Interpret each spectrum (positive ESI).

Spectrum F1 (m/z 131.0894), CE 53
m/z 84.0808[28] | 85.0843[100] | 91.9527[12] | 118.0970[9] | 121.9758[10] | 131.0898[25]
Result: The ion is C6H12NO2+. The selected precursor is its M+1 isotope peak. It comes off at 1037 s.

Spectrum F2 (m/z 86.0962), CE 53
m/z 56.0500[10] <C3H6N+ loss of C2H6> | 57.0579[11] | 58.0655[18] <C3H8N+ loss of C2H4> | 64.0478[9] | 68.0498[14] | 69.0340[10] | 69.0702[12] <C5H9+ loss of NH3> | 71.0734[45] | 86.0968[100] <C5H12N+ (precursor)>
Result: Ion C5H12N+, likely [M+H]+ of C5H11N; structure open. Confidence 0.70. It comes off at 1040 s.

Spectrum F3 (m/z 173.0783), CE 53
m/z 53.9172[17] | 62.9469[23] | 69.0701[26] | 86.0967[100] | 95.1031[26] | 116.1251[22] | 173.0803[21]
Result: Unassigned. It comes off at 1053 s.

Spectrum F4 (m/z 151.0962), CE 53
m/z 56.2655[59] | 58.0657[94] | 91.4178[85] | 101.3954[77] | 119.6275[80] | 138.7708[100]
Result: Ion formula probably C6H15O4+. A better scan would help confirm this. Some main peaks are unassigned, so the spectrum may be mixed. The spectrum may be mixed. It comes off at 1060 s.

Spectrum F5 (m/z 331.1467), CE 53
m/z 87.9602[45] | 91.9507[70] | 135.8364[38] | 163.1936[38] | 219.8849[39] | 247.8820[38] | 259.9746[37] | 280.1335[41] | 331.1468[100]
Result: The ion is C12H24N2NaO7+. This ion alone may not settle the call. Some main peaks are unassigned, so the spectrum may be mixed. It comes off at 1073 s.

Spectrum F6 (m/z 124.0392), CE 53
m/z 53.0391[18] <C4H5+ loss of C2HNO2> | 77.0914[24] | 80.0497[50] <C5H6N+ loss of CO2> | 95.0687[20] | 96.0446[53] <C5H6NO+ loss of CO> | 99.9180[16] | 124.0398[100] <C6H6NO2+ (precursor)>
Result: Tentatively nicotinic acid, O=C(O)c1cccnc1 or a related isomer (C6H5NO2, [M+H]+). Confidence 0.69. The spectrum may be mixed. It comes off at 1113 s.
Possible structures for C6H5NO2 [M+H]+ (probability): nicotinic acid, O=C(O)c1cccnc1: 0.35 | Isonicotinic acid, O=C(O)c1ccncc1: 0.07 | 1,4-dihydrofuro[3,4-b]pyrrol-6-one, O=C1OCc2cc[nH]c21: 0.03 | something else: 0.55

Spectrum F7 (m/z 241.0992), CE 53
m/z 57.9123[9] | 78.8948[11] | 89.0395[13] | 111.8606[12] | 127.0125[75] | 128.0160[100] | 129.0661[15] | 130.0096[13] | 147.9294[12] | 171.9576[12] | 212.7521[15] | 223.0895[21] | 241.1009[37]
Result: Mass differences fit H2O to 223.0895. It comes off at 1136 s.

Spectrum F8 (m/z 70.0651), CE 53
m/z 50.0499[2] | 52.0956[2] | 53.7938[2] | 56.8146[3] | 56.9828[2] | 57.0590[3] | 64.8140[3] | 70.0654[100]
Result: The ion is C4H8N+. This ion alone may not settle the call. It comes off at 1153 s.

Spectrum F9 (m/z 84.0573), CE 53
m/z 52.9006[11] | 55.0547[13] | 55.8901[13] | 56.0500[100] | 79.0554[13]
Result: Unknown. The spectrum may be mixed. It comes off at 1166 s.

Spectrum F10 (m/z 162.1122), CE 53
m/z 59.6813[20] | 60.0812[29] <C3H10N+> | 69.6946[20] | 103.0393[31] <C4H7O3+ loss of C3H9N> | 162.1131[100] <C7H16NO3+ (precursor)>
Result: The ion is C7H16NO3+. Likely class: Organonitrogen compounds. A better scan would help confirm this. Confidence 0.98. It comes off at 1176 s.

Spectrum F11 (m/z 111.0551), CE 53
m/z 68.0499[29] <C4H6N+ loss of HNCO> | 81.0449[22] <C4H5N2+ loss of CH2O> | 82.0527[86] | 83.0606[50] <C4H7N2+ loss of CO> | 95.0606[100] | 100.1327[18] | 111.0558[100] <C5H7N2O+ (precursor)>
Result: The ion is C5H7N2O+. Likely class: Azoles. Confidence 1.00. It comes off at 1176 s.

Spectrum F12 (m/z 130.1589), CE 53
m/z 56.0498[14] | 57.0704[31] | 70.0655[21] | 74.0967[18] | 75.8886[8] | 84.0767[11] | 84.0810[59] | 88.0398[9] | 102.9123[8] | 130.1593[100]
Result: The ion is C8H20N+. It comes off at 1235 s.

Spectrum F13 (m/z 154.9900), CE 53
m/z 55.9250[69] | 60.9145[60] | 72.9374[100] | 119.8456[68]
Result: Reads as inorganic or metal-containing ion. Confidence 0.65. It comes off at 1235 s.

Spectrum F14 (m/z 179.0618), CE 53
m/z 58.9544[7] | 89.0389[19] <C7H5+ loss of C4H7Cl> | 93.1171[7] | 125.0158[100] <C7H6Cl+ loss of C4H6> | 128.0632[11] | 135.0139[12] | 136.0215[13] | 150.1692[10] | 179.0638[22] <C11H12Cl+ (precursor)>
Result: Ion formula probably C11H12Cl+. Confidence 0.69. It comes off at 1242 s.
Possible structures for C11H13ClO [M+H-H2O]+ (probability): 1-(4-chlorophenyl)cyclopentan-1-ol, OC1(c2ccc(Cl)cc2)CCCC1: 0.13 | 1-(2-chlorophenyl)cyclopentan-1-ol, OC1(c2ccccc2Cl)CCCC1: 0.06 | something else: 0.81

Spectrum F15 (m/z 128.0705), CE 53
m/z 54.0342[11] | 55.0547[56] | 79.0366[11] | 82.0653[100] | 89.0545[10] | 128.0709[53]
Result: Formula candidates: C6H10NO2+, score 0.84. The first would be C6H9NO2 as [M+H]+. Assuming C6H10NO2+: fragment formulas: 82.0653 C5H8N+, 55.0547 C4H7+, 54.0342 C3H4N+. Mass differences fit CH2O2 to 82.0653. It comes off at 1248 s.

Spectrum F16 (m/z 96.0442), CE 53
m/z 54.0345[5] <C3H4N+ loss of C2H2O> | 55.0378[7] | 59.9092[4] | 68.0497[11] <C4H6N+ loss of CO> | 79.0418[28] <C5H5N+•> | 82.9292[5] | 96.0446[100] <C5H6NO+ (precursor)>
Result: Ion C5H6NO+, likely [M+H]+ of C5H5NO; structure open. Confidence 0.86. It comes off at 1275 s.
Possible structures for C5H5NO [M+H]+ (probability): Pyridine-N-oxide, [O-][n+]1ccccc1: 0.33 | N-cyclopenta-2,4-dien-1-ylidenehydroxylamine, ON=C1C=CC=C1: 0.10 | something else: 0.57

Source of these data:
Organism: Rattus norvegicus
Mass spectrometer: Thermo Q Exactive Orbitrap
Sample: time: 3 weeks treatment; health: control (group housed); material: serum; treatment: fluoxetine; dose: 15 mg/kg/day; chromatography: HILIC; SeQuant ZIC-HILIC (150 x 2.1mm,5um)
Study: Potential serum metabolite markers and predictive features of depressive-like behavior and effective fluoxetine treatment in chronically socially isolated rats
